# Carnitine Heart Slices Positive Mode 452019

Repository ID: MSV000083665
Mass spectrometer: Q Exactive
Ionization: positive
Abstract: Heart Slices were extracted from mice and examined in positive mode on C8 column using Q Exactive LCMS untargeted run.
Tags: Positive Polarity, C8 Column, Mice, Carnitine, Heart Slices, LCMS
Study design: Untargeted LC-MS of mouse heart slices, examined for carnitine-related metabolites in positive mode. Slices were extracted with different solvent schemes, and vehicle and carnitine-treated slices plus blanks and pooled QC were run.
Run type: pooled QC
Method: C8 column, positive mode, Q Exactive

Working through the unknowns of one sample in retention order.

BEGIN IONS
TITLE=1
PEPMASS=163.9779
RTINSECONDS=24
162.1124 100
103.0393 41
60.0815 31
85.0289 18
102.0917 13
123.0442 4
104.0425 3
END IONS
Unknown.

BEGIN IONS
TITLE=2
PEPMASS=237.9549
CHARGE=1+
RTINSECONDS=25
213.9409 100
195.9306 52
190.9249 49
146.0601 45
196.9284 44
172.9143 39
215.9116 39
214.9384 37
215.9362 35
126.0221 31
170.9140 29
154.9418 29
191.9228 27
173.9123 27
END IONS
Likely inorganic or metal-containing ion. Confidence 0.80.

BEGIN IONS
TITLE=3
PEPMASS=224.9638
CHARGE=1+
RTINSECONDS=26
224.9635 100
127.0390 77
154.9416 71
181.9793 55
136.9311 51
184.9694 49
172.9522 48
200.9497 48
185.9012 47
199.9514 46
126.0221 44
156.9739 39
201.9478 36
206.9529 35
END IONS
Likely inorganic or metal-containing ion. Confidence 0.80.

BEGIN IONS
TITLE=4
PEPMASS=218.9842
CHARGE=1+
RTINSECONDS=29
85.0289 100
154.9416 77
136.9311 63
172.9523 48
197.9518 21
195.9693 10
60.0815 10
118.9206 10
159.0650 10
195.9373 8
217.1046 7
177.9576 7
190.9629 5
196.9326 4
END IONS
Likely inorganic or metal-containing ion. A better scan would help confirm this. Confidence 0.78.

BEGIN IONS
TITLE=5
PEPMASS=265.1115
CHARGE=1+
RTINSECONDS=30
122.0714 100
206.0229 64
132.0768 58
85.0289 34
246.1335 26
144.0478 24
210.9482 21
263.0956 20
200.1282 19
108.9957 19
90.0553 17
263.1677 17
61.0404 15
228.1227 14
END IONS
The ion is C12H17N4OS+. Much of the strong signal is not assigned to this ion.

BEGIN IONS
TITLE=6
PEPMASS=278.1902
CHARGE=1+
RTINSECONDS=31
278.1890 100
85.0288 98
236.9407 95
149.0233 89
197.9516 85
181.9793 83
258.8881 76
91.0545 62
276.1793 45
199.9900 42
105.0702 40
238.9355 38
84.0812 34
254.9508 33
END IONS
Fragments with one fitting formula: 105.0702 C8H9+, 91.0545 C7H7+, 84.0812 C5H10N+.

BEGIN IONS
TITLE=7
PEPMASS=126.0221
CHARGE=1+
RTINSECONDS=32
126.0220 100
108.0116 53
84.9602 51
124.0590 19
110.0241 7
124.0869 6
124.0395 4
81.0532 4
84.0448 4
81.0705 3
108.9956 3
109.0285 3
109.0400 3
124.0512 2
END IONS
C2H7NO3S, seen as [M+H]+; assigned to Taurine, NCCS(=O)(=O)O.

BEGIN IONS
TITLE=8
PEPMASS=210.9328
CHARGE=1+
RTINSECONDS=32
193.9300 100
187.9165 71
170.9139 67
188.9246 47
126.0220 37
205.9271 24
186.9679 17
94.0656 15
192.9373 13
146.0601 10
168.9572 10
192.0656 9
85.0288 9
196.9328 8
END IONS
Not annotated.

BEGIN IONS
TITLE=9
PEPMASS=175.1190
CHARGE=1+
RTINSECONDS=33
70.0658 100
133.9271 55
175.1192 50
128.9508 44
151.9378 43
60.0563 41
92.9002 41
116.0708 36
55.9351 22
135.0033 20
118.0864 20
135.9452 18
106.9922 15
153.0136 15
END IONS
[M+H]+ of C6H14N4O2; a weak lead is Arginine, NC(N)=NCCCC(N)C(=O)O or something close to it. Much of the strong signal is not assigned to this ion.

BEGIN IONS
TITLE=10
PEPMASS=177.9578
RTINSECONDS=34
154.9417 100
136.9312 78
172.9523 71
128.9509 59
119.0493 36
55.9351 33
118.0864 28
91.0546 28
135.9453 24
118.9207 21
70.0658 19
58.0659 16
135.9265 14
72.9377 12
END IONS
Unknown.

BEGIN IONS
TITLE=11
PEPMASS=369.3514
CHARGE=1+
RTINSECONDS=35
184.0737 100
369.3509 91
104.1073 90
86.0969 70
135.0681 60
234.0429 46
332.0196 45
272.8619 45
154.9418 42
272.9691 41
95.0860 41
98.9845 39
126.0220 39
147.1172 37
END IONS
Fragments with one fitting formula: 147.1172 C11H15+, 104.1073 C5H14NO+, 95.0860 C7H11+, 86.0969 C5H12N+.

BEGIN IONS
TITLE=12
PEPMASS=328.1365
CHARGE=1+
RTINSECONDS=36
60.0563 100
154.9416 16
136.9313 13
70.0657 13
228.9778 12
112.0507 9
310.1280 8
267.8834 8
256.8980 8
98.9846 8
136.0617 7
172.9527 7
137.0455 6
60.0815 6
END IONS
Fragments with one fitting formula: 112.0507 C4H6N3O+, 70.0657 C4H8N+, 60.0815 C3H10N+.

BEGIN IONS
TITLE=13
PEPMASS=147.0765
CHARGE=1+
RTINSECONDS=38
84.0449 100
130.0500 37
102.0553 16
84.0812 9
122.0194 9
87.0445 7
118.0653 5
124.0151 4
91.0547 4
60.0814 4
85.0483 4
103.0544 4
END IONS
Likely Glutamine, NC(=O)CCC(N)C(=O)O (C5H10N2O3, [M+H]+). Class: Carboxylic acids and derivatives. Confidence 0.86.
Possible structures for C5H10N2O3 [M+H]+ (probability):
- Glutamine, NC(=O)CCC(N)C(=O)O (0.86)
- something else (0.14)
Peaks:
- 84.0449 C4H6NO+ (CH5NO2 lost)
- 87.0445 C4H7O2+ (CH4N2O lost)
- 102.0553 C4H8NO2+ (CH3NO lost)
- 130.0500 C5H8NO3+ (NH3 lost)

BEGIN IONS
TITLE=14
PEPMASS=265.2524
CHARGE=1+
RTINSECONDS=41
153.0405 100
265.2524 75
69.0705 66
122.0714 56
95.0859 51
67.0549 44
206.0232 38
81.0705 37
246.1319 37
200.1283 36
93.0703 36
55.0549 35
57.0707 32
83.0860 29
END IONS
Fragments with one fitting formula: 95.0859 C7H11+, 93.0703 C7H9+, 83.0860 C6H11+, 81.0705 C6H9+, 69.0705 C5H9+, 67.0549 C5H7+, 57.0707 C4H9+, 55.0549 C4H7+.

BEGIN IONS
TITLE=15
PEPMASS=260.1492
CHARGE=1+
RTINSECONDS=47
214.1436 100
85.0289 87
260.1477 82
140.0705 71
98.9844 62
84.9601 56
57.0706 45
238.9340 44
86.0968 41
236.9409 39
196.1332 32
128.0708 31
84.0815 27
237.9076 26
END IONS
Precursor loses CH2O2 to 214.1436, CH2O2 + H2O to 196.1332, C8H13NO5 to 57.0706. Tentative formulas, best first: C12H22NO5+ (62% of fragment height). Top candidate: [M+H]+ of C12H21NO5. Assuming C12H22NO5+: assigned ions: 214.1436 C11H20NO3+, 196.1332 C11H18NO2+, 140.0705 C7H10NO2+, 128.0708 C6H10NO2+, 86.0968 C5H12N+, 85.0289 C4H5O2+, 84.0815 C5H10N+, 57.0706 C4H9+.
